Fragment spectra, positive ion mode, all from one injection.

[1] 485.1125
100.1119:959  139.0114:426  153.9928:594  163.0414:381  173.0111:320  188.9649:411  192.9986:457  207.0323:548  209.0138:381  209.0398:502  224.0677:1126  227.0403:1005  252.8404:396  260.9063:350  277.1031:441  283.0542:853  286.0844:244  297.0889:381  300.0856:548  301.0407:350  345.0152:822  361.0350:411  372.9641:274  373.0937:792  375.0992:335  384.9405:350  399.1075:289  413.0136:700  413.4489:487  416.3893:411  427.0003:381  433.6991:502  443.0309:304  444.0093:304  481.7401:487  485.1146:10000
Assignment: Best ion formula, uncertain: C23H21F3N2NaO3S+. This ion alone may not settle the call. Estimated probability 0.79. It comes off at 106 s.
Peaks: 485.1146 precursor | 207.0323 C11H5FN2Na+ | 192.9986 C7HF3N2Na+ | 100.1119 C6H14N+

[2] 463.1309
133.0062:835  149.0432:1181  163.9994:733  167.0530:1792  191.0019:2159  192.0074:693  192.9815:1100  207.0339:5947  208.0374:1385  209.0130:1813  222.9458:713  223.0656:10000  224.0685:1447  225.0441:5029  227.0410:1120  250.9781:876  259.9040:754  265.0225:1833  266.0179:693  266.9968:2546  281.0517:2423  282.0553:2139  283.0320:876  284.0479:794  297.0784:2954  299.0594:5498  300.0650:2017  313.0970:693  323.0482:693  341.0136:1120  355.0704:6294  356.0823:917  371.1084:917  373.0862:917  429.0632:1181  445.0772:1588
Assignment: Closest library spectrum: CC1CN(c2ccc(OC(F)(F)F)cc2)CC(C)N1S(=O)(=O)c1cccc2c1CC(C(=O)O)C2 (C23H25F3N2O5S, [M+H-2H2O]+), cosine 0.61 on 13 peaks; too weak to name it. It comes off at 114 s.

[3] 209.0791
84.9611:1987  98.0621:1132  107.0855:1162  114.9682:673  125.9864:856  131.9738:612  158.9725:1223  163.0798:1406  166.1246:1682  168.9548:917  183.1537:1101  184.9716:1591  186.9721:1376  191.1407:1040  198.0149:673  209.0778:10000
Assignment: Best ion formula, uncertain: C9H14NaO4+. This ion alone may not settle the call. It comes off at 114 s.

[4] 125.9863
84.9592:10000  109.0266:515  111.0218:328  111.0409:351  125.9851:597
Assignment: Probably not a sample metabolite as such: calcium adduct ion, CaC3H4NO2+. Estimated probability 0.65. It comes off at 103 s.

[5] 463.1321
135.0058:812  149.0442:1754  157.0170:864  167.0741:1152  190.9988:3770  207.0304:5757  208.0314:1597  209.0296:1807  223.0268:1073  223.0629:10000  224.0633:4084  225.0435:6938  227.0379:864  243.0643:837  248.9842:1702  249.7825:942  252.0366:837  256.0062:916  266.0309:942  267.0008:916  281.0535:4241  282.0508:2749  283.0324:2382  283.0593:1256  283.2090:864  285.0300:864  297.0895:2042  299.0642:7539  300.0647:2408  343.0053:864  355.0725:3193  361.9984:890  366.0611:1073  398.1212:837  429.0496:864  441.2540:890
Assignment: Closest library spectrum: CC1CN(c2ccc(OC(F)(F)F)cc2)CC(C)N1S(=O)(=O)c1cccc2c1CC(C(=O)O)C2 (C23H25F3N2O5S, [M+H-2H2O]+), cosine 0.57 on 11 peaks; too weak to name it. It comes off at 110 s.

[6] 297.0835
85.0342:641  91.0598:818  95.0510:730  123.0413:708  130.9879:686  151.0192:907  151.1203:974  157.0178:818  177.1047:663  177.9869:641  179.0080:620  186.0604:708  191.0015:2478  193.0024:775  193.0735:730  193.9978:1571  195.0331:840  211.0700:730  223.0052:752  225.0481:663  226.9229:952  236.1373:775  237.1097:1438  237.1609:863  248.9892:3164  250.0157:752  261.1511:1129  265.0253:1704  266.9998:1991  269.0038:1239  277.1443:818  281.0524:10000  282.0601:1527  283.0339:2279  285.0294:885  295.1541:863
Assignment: [M+Na]+ of C12H13F3N2O2; best candidate, uncertain: Fluzinamide, CNC(=O)N1CC(Oc2cccc(C(F)(F)F)c2)C1. Much of the strong signal is not assigned to this ion. It comes off at 103 s.

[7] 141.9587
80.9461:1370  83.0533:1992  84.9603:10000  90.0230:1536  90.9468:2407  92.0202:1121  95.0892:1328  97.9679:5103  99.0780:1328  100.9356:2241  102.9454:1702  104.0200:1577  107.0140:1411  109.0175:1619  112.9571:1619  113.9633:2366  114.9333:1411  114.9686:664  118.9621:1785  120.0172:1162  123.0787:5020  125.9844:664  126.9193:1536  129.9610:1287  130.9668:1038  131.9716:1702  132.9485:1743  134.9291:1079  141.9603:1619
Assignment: Reads as inorganic or metal-containing ion. Estimated probability 0.65. It comes off at 112 s.

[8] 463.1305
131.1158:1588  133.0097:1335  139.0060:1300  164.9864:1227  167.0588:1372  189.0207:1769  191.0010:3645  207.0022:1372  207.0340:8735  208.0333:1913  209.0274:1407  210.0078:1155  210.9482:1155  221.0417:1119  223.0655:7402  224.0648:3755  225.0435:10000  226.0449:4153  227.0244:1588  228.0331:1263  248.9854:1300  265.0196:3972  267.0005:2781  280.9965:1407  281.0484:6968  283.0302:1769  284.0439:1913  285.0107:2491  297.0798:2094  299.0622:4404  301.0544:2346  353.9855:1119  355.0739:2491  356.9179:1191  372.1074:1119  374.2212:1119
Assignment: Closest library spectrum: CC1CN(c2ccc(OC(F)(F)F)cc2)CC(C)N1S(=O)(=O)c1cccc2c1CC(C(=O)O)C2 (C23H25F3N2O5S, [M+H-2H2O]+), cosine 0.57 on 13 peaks; too weak to name it. It comes off at 105 s.

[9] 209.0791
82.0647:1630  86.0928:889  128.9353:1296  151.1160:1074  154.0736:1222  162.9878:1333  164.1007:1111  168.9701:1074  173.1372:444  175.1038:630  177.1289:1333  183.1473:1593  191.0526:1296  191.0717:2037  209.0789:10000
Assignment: Best ion formula, uncertain: C9H14NaO4+. This ion alone may not settle the call. It comes off at 100 s.

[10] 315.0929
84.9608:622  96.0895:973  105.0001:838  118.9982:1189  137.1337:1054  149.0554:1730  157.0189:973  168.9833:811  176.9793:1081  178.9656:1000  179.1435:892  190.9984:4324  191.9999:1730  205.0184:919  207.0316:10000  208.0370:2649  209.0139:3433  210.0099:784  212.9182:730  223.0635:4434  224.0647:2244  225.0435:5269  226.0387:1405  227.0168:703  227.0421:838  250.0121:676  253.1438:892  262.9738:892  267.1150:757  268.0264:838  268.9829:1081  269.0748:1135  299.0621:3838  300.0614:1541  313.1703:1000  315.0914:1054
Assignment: Reads as siloxane background ion. A better scan would help confirm this. Estimated probability 0.93. It comes off at 101 s.

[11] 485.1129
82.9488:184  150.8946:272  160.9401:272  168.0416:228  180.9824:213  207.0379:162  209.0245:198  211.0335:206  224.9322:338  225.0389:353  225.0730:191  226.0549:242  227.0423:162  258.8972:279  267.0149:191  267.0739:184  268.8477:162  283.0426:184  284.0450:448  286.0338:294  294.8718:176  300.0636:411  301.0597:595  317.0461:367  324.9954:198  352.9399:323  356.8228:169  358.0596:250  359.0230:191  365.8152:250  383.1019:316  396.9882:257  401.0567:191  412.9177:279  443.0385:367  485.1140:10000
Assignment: Best ion formula, uncertain: C23H21F3N2NaO3S+. This ion alone may not settle the call. Estimated probability 0.79. It comes off at 109 s.
Peaks: 485.1140 precursor | 359.0230 C18H8F3NO2S+• | 283.0426 C16H11O3S+ | 168.0416 C9H7NNaO+

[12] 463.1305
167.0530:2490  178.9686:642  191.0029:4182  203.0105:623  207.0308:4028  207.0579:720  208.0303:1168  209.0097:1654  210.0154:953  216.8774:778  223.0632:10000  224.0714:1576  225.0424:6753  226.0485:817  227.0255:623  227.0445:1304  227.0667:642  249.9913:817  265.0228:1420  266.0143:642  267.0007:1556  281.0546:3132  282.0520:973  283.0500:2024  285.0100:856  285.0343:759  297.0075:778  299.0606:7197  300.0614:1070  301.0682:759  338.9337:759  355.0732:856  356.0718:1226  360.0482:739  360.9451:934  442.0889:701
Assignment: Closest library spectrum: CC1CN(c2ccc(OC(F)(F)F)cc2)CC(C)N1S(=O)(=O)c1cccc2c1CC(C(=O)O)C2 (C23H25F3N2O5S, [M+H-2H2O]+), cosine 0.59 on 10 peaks; too weak to name it. It comes off at 111 s.

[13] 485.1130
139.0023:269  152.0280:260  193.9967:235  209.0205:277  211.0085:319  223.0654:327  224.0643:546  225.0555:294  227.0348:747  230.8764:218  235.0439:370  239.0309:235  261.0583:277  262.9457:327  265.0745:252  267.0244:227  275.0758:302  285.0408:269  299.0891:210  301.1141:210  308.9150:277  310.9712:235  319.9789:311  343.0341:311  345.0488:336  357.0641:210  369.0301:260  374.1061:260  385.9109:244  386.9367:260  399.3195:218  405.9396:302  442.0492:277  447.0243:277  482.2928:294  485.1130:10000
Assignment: Best ion formula, uncertain: C23H21F3N2NaO3S+. This ion alone may not settle the call. Estimated probability 0.77. It comes off at 107 s.
Peaks: 485.1130 precursor | 369.0301 C17H9F3N2NaOS+ | 285.0408 C13H11F2O3S+ | 261.0583 C14H13O3S+ | 152.0280 C6H5F2NNa+

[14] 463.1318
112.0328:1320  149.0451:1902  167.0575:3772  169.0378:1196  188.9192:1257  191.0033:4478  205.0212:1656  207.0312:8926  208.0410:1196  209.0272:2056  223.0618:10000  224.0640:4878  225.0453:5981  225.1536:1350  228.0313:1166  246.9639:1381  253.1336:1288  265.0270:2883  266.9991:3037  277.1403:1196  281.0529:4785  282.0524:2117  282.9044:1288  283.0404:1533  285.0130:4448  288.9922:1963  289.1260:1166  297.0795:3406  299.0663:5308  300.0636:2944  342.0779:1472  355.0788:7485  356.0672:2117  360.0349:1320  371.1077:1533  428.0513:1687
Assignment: Best ion formula, uncertain: C23H22F3N2O3S+. Estimated probability 0.81. It comes off at 113 s.
Peaks: 371.1077 C22H18F3S+ (loss of CH4N2O3) | 282.0524 C17H7F3N+ | 228.0313 C7H9F3NO2S+ | 209.0272 C10H9O3S+ | 207.0312 C5H10F3O3S+ | 191.0033 C9H5NO2S+•

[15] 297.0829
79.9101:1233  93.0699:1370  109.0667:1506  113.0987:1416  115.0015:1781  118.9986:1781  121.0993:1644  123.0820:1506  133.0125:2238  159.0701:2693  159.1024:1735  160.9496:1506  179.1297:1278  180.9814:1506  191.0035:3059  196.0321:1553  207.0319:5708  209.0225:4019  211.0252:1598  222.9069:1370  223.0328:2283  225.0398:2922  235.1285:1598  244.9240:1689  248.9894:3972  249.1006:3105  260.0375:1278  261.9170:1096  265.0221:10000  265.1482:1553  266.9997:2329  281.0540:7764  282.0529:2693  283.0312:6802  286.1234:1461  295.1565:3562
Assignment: Best ion formula, uncertain: C12H13F3N2NaO2+. Much of the strong signal is not assigned to this ion. It comes off at 104 s.

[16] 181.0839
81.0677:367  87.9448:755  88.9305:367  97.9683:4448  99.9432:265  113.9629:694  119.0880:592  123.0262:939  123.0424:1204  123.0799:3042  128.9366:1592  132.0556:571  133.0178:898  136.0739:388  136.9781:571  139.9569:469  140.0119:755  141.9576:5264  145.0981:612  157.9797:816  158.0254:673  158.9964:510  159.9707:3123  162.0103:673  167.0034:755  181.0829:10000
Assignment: Reads as inorganic or metal-containing ion. A better scan would help confirm this. Estimated probability 0.78. It comes off at 100 s.

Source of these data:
Mass spectrometer: maXis
Method: maXis
Run type: blank
Study: UCSF E lenta cultures of 30 isolates
